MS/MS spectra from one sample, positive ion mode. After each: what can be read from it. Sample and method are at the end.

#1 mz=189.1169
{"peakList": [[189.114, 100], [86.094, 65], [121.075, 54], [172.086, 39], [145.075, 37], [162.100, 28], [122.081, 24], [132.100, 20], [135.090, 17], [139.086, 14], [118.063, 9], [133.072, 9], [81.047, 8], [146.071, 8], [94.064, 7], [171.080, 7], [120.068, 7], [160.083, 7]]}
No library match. Formula: undetermined. Retention 0.6 min.

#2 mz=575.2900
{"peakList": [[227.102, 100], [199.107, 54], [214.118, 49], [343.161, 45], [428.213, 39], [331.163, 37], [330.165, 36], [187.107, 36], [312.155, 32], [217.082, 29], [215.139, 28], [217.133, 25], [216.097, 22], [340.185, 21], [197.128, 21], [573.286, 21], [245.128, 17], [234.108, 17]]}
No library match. Formula: undetermined. Retention 1.6 min.

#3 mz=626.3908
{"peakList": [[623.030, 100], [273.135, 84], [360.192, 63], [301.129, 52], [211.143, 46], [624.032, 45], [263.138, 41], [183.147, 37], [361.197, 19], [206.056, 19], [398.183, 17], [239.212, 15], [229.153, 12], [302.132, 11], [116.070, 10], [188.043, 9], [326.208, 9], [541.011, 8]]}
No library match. Formula: undetermined. Fragments with one fitting formula: 116.070 C5H10NO2+. Retention 6.0 min.

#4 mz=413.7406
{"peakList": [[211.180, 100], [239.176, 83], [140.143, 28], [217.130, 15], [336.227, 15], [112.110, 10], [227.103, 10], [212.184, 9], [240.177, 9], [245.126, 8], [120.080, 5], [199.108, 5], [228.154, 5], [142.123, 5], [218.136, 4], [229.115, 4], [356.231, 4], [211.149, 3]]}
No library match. Formula: undetermined. Fragments with one fitting formula: 140.143 C9H18N+, 120.080 C8H10N+. Retention 5.5 min.

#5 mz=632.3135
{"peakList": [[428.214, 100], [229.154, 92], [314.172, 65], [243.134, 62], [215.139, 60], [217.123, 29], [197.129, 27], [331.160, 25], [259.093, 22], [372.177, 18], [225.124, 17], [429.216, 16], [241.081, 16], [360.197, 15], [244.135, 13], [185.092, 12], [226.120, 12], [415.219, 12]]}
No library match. Formula: undetermined. Retention 3.5 min.

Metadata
Organism: Staphylococcus aureus
Acquired on: impact
Run details: medium: CA-MHB; time: 5.25 h; method: positive polarity, MS2; strain: D712
Study: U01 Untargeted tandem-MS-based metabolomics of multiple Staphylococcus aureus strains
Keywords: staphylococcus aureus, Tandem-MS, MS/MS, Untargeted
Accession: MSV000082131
